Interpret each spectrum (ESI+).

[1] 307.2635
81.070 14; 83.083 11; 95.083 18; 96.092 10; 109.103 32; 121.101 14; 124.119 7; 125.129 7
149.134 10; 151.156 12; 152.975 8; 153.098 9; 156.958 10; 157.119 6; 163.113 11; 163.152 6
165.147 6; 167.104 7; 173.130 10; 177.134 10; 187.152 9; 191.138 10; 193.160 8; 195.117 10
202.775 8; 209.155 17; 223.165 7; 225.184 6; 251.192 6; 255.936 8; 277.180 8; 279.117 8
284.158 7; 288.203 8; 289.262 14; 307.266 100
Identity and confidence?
Fragments with one fitting formula: 121.101 C9H13+, 81.070 C6H9+. No formula scored well. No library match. Eluted at 443 s.

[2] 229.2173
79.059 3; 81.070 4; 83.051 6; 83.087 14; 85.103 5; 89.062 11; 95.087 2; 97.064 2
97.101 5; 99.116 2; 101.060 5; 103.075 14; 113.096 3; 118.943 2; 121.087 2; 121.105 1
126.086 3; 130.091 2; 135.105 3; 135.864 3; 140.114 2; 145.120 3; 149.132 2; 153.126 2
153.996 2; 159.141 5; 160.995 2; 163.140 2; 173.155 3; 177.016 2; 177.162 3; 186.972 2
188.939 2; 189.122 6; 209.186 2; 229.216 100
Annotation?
Composition C14H29O2+; not identified further. Eluted at 410 s.

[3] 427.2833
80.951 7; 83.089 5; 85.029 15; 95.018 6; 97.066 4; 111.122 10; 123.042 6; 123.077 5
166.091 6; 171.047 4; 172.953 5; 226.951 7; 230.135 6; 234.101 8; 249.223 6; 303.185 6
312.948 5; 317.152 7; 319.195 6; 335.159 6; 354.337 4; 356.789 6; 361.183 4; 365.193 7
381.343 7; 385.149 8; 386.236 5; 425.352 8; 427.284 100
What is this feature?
Tentative composition C25H40NaO4+. This scan alone may not settle the call. Eluted at 411 s.

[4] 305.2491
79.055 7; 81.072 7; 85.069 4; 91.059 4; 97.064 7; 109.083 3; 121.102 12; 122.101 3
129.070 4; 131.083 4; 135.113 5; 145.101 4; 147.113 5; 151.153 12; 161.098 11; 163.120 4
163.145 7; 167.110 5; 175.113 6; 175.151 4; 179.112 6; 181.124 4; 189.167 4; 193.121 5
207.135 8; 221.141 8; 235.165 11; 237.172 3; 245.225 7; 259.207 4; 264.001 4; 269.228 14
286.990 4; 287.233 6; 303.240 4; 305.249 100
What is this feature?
Composition C20H33O2+; not identified further. Eluted at 428 s.

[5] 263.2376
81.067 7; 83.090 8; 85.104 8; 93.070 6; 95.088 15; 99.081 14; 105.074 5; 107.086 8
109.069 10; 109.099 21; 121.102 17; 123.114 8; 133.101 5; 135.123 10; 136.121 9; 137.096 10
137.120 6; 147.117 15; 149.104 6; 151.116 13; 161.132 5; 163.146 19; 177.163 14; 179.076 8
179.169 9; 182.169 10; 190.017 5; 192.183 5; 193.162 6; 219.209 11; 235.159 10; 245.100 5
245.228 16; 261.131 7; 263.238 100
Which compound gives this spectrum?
Composition C18H31O+; not identified further. Eluted at 430 s.

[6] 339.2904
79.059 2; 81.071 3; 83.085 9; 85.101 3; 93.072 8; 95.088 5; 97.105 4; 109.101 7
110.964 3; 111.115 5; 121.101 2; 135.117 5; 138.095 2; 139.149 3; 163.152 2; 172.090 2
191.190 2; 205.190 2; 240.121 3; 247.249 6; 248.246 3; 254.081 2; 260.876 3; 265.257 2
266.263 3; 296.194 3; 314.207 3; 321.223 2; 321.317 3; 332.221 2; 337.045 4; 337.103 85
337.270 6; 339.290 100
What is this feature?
Tentative composition C21H39O3+. Eluted at 425 s.

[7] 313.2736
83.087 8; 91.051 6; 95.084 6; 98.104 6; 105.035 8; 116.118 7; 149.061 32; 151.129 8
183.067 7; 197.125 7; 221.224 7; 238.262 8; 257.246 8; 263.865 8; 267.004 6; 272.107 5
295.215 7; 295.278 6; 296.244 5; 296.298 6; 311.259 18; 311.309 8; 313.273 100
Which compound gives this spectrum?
Tentative composition C19H37O3+. Eluted at 415 s.

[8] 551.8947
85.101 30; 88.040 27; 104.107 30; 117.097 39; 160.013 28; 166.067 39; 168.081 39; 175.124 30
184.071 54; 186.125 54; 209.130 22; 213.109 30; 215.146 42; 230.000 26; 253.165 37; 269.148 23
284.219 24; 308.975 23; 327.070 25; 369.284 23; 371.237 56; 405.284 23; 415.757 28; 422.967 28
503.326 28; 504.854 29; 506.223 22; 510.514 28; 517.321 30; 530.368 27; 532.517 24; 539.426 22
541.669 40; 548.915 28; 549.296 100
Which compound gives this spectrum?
Fragments with one fitting formula: 104.107 C5H14NO+, 88.040 C3H6NO2+, 85.101 C6H13+. No formula scored well. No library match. Eluted at 414 s.

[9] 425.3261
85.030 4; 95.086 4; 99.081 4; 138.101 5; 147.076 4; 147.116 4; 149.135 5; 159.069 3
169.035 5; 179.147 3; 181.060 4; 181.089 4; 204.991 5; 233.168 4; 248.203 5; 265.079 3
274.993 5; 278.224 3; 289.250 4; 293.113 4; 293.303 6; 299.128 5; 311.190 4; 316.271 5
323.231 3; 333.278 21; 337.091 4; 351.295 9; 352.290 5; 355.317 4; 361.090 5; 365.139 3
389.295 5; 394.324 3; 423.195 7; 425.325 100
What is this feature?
Tentative composition C25H45O5+. Eluted at 438 s.

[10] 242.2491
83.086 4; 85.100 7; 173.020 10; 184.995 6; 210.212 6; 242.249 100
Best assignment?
Composition C15H32NO+; not identified further. This scan alone may not settle the call. Eluted at 444 s.

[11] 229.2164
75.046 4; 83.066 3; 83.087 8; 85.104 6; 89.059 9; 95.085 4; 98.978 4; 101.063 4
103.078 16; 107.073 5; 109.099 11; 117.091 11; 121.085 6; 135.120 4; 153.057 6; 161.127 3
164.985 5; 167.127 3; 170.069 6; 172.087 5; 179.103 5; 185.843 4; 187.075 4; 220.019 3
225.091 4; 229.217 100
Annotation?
Likely formula C14H28O2 ([M+H]+, ion C14H29O2+). Eluted at 412 s.

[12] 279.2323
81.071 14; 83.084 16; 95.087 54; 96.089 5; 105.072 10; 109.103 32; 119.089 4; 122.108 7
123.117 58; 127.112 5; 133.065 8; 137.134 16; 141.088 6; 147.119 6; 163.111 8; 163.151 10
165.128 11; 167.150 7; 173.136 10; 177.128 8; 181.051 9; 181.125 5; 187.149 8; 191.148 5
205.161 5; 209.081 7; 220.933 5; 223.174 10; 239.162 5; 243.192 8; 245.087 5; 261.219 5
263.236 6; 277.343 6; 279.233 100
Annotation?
Composition C18H31O2+; not identified further. Eluted at 407 s.

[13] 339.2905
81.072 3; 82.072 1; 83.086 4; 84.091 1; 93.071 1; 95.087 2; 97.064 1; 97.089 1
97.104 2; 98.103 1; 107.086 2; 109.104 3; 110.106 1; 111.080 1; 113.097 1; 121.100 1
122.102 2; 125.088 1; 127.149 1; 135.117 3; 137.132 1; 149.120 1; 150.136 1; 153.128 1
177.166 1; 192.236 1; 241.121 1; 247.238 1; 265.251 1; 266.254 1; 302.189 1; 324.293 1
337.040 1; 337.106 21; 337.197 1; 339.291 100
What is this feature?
Composition C21H39O3+; not identified further. This scan alone may not settle the call. Eluted at 426 s.

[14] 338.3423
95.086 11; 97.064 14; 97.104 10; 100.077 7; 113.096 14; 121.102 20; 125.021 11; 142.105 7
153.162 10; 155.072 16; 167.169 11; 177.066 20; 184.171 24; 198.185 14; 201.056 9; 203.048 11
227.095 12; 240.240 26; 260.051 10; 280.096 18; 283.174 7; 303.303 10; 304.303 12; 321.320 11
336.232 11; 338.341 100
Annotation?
Tentative composition C22H44NO+. Eluted at 419 s.

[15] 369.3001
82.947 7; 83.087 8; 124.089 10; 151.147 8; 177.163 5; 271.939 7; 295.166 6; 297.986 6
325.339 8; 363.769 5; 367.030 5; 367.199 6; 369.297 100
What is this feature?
Tentative composition C22H41O4+. Eluted at 428 s.

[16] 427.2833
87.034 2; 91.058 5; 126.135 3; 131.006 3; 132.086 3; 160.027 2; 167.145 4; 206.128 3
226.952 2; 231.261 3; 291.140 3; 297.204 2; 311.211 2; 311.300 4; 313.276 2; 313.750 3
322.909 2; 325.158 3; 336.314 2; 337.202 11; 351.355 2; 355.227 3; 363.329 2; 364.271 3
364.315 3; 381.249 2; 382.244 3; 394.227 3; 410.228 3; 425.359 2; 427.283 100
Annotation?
Tentative composition C25H40NaO4+. This scan alone may not settle the call. Eluted at 407 s.

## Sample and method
Species: Homo sapiens
MS platform: impact
Clinical group: healthy
Method: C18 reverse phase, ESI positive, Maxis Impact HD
Time: day 0
Extract: ethanol-water (9:1)
Material: feces
Study: Malawi Legume Study
Tags: Stool, metabolomics
Accession: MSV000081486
